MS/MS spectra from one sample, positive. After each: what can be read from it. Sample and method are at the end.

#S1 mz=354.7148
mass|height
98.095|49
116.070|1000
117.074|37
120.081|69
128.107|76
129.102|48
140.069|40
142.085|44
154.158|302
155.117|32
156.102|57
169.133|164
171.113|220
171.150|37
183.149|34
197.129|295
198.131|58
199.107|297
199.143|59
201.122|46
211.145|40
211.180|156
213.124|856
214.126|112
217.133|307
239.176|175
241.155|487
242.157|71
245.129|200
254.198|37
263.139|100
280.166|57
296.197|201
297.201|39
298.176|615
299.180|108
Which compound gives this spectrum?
Small ions: 154.158 C10H20N+, 116.070 C5H10NO2+. tR 4.8 min.

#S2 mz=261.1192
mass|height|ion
96.078|82|
98.060|188|C5H8NO+ (loss of C9H9NO2)
98.095|356|C6H12N+ (loss of C8H5NO3)
103.051|266|C3H7N2O2+ (loss of C11H10O)
104.055|159|
110.071|153|
112.111|247|
115.055|115|C9H7+ (loss of C5H10N2O3)
116.047|366|C8H6N+ (loss of C6H11NO3)
116.070|207|C5H10NO2+ (loss of C9H7NO)
120.080|1000|C8H10N+ (loss of C6H7NO3)
128.108|161|
129.053|96|C6H9O3+ (loss of C8H8N2)
129.102|151|
130.064|161|C9H8N+ (loss of C5H9NO3)
130.086|137|C6H12NO2+ (loss of C8H5NO)
131.052|92|
133.073|84|
136.084|117|
141.111|112|
142.040|98|
143.060|286|C9H7N2+ (loss of C5H10O3)
144.101|681|
145.104|135|
146.061|135|C9H8NO+ (loss of C5H9NO2)
149.071|217|C8H9N2O+ (loss of C6H8O2)
150.101|108|
153.070|88|C12H9+ (loss of C2H8N2O3)
156.045|90|C10H6NO+ (loss of C4H11NO2)
158.098|110|
191.084|186|
192.092|102|
195.149|102|
215.119|131|C13H15N2O+ (loss of CH2O2)
218.078|108|C12H12NO3+ (loss of C2H5N)
235.085|86|
Annotation?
Tentative composition C14H17N2O3+. This scan alone may not settle the call. Estimated probability 0.71. tR 4.8 min.
Ranked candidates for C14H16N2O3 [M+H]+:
- 34% cyclo(Phe-4-Hyp), O=C1C(Cc2ccccc2)N=C(O)C2CC(O)CN12
- 8% cyclo(-L-Phe-D-6-Hyp), O=C1C(Cc2ccccc2)N=C(O)C2(O)CCCN12
- 4% 3S-hydroxylcyclo(S-Pro-S-Phe), O=C1NC(Cc2ccccc2)C(=O)N2C(O)CCC12
- 54% none of these

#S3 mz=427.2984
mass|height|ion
97.075|46|C5H9N2+
98.083|84|
99.090|703|C5H11N2+
100.074|293|C5H10NO+
116.070|118|C5H10NO2+
120.080|109|C8H10N+
124.086|49|C6H10N3+
125.070|21|
128.106|348|C7H14NO+
129.109|28|
136.075|79|C8H10NO+
141.112|148|C6H13N4+
142.097|225|C6H12N3O+
156.102|115|C8H14NO2+
167.154|60|C10H19N2+
169.097|42|C8H13N2O2+
182.049|58|
195.149|144|C11H19N2O+
212.175|176|C11H22N3O+
213.123|35|C10H17N2O3+
213.178|24|
220.145|28|
237.171|102|C12H21N4O+ (loss of C8H18N2O3)
254.198|27|
255.182|48|
266.108|73|
269.185|65|
283.144|28|
367.270|256|C19H35N4O3+ (loss of CH4N2O)
368.274|44|
409.292|670|C20H37N6O3+ (loss of H2O)
410.295|141|
427.302|1000|precursor
Best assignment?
[M+H]+ of C20H38N6O4; probably leupeptin, CC(=O)NC(CC(C)C)C(=O)NC(CC(C)C)C(=O)NC(C=O)CCCNC(=N)N or a near isomer. Likely class: Carboxylic acids and derivatives. Estimated probability 0.79. tR 4.9 min.
Ranked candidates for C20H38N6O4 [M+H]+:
- 24% leupeptin, CC(=O)NC(CC(C)C)C(=O)NC(CC(C)C)C(=O)NC(C=O)CCCNC(=N)N
- 3% Acetyl-leucyl-isoleucyl-argininal, CCC(C)C(NC(=O)C(CC(C)C)NC(C)=O)C(=O)NC(C=O)CCCNC(=N)N
- 73% none of these

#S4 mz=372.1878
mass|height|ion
100.074|71|C5H10NO+
105.069|61|C8H9+
116.070|256|C5H10NO2+
120.080|43|C8H10N+
128.070|646|C6H10NO2+
129.074|37|
132.080|1000|C9H10N+
133.083|89|
169.134|49|C9H17N2O+
201.139|494|C13H17N2+ (loss of C7H9NO4)
202.142|47|
211.108|58|C10H15N2O3+ (loss of C10H11NO)
229.133|170|C14H17N2O+ (loss of C6H9NO3)
257.129|91|C15H17N2O2+ (loss of C5H9NO2)
275.139|159|C15H19N2O3+ (loss of C5H7NO)
372.190|32|precursor
Which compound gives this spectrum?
Tentative composition C20H26N3O4+. Estimated probability 0.65. tR 4.9 min.

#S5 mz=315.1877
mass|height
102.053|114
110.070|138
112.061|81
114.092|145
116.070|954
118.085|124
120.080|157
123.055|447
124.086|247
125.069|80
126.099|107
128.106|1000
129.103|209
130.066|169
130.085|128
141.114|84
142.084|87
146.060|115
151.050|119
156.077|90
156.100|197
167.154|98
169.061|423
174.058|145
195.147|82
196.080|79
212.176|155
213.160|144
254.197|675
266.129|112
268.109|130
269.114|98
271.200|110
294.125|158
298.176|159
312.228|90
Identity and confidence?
Neutral losses: CO2 to 271.200. Small ions: 118.085 C5H12NO2+, 116.070 C5H10NO2+, 102.053 C4H8NO2+. tR 4.9 min.

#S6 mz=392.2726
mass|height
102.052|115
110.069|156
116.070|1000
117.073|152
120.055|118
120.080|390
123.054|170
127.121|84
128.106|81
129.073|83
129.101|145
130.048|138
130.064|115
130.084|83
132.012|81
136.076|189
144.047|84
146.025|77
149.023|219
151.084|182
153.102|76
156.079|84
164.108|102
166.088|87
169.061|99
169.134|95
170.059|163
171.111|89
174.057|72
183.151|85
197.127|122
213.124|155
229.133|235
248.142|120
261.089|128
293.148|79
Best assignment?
Tentative formulas, best first: C18H38N3O6+ 0.08. Small ions: 169.134 C9H17N2O+, 127.121 C7H15N2+, 116.070 C5H10NO2+, 102.052 C4H8NO2+. tR 4.9 min.

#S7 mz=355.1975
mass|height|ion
102.037|70|
103.053|475|C8H7+
104.056|132|
110.069|102|
112.075|67|C6H10NO+
114.091|159|C6H12NO+
116.070|1000|C5H10NO2+
117.074|94|
120.080|214|C8H10N+
129.101|123|
130.086|271|C6H12NO2+
131.048|361|C9H7O+
153.102|101|C8H13N2O+
154.159|166|C10H20N+
155.081|75|C7H11N2O2+
158.100|86|
165.070|104|C13H9+ (loss of C8H18N2O3)
166.077|174|
167.083|110|C13H11+ (loss of C8H16N2O3)
169.134|435|C9H17N2O+ (loss of C12H10O2)
171.113|425|C8H15N2O2+ (loss of C13H12O)
181.101|544|C14H13+ (loss of C7H14N2O3)
197.128|359|C10H17N2O2+ (loss of C11H10O)
199.108|562|C9H15N2O3+ (loss of C12H12)
201.123|192|C9H17N2O3+ (loss of C12H10)
208.110|72|C15H14N+ (loss of C6H13NO3)
209.097|176|C15H13O+ (loss of C6H14N2O2)
213.123|336|C10H17N2O3+ (loss of C11H10)
214.129|81|
220.087|87|
226.124|72|
280.165|131|C19H22NO+ (loss of C2H5NO2)
296.198|106|C20H26NO+ (loss of CHNO2)
298.175|409|C19H24NO2+ (loss of C2H3NO)
299.180|92|
355.202|174|precursor
Best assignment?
Tentative composition C21H27N2O3+. This scan alone may not settle the call. Estimated probability 0.76. tR 5.0 min.

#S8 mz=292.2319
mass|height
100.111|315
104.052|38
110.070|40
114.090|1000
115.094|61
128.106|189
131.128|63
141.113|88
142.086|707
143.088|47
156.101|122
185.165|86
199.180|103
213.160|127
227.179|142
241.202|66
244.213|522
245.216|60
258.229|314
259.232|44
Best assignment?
Tentative formulas, best first: C12H30N5O3+ 0.11. Small ions: 131.128 C5H15N4+, 100.111 C6H14N+. tR 5.0 min.

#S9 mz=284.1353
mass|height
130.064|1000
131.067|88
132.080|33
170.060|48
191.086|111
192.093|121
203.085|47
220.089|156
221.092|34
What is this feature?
Probably not a sample metabolite as such: calcium adduct ion, CaC10H25N2O3Na+. Estimated probability 0.56. tR 5.0 min.

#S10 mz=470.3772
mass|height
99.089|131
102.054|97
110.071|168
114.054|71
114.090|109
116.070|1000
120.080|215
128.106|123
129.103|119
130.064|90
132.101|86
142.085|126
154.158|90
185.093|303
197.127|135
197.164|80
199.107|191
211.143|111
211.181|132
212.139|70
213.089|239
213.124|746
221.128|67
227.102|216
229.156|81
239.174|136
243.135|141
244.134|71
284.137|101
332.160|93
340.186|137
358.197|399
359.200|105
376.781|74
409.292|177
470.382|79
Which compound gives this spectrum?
Small ions: 154.158 C10H20N+, 116.070 C5H10NO2+, 102.054 C4H8NO2+, 99.089 C5H11N2+. tR 5.0 min.

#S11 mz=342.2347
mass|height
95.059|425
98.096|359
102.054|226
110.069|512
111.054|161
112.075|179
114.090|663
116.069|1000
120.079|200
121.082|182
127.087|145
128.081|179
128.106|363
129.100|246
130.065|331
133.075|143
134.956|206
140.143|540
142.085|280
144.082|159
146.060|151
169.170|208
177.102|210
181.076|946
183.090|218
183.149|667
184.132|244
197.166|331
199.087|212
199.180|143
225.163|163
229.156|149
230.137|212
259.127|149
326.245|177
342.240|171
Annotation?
Tentative formulas, best first: C17H32N3O4+ 0.21. Small ions: 169.170 C10H21N2+, 140.143 C9H18N+, 116.069 C5H10NO2+, 102.054 C4H8NO2+, 98.096 C6H12N+. tR 5.0 min.

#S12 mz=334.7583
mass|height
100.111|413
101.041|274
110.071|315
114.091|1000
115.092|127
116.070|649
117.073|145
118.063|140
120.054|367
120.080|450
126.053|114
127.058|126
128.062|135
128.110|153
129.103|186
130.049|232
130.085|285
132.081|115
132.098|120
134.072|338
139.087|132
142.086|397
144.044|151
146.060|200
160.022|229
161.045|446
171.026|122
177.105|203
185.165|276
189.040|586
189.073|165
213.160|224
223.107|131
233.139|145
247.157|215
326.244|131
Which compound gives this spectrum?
Small ions: 116.070 C5H10NO2+, 100.111 C6H14N+. tR 5.0 min.

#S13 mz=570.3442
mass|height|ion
99.088|86|
102.053|154|C4H8NO2+
110.070|152|C5H8N3+
116.070|1000|C5H10NO2+
120.081|147|C8H10N+
129.101|136|
130.049|72|C5H8NO3+
130.065|160|C9H8N+
141.102|74|C7H13N2O+
147.076|76|C5H11N2O3+
147.111|85|C6H15N2O2+
167.081|88|C8H11N2O2+
185.092|79|C8H13N2O3+
185.166|73|C10H21N2O+
195.079|88|C14H11O+
201.123|147|C9H17N2O3+
213.123|689|C10H17N2O3+
213.156|75|
215.140|234|
229.096|87|C13H13N2O2+
229.155|118|
230.112|97|C9H16N3O4+
243.133|459|C11H19N2O4+
284.133|79|
293.157|141|
294.167|79|
343.160|75|C14H23N4O6+
344.148|163|
356.217|225|C17H30N3O5+
409.290|94|
455.289|91|C22H39N4O6+ (loss of C5H9NO2)
458.203|75|
459.222|81|
490.348|79|
533.904|103|
534.408|96|
Identity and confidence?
Ion C27H48N5O8+, likely [M+H]+ of C27H47N5O8; structure open. This scan alone may not settle the call. Estimated probability 0.90. tR 5.0 min.

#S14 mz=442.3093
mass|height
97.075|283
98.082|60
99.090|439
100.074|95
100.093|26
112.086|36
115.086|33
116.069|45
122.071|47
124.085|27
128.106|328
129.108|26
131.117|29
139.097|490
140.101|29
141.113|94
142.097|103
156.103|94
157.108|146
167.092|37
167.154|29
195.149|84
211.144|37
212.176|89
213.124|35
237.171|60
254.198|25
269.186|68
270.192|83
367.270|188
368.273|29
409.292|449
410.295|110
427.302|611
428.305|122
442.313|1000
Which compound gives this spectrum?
Small ions: 116.069 C5H10NO2+, 115.086 C5H11N2O+, 99.090 C5H11N2+. tR 5.1 min.

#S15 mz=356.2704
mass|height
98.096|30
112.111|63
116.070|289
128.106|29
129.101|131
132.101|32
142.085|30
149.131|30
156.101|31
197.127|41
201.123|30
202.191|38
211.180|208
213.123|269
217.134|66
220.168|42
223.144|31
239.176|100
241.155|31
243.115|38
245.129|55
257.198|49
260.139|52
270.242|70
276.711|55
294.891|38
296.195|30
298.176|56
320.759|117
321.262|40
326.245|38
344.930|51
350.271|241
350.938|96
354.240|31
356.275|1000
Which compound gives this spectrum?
Small ions: 116.070 C5H10NO2+, 112.111 C7H14N+, 98.096 C6H12N+. tR 5.1 min.

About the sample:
Source: Photorhabdus or Xenorhabdus
Mass spectrometer: impact
Preparation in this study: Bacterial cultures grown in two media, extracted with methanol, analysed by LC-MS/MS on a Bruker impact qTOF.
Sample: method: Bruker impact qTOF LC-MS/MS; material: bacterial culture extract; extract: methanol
Data set: PhotoXeno Thai screen
Repository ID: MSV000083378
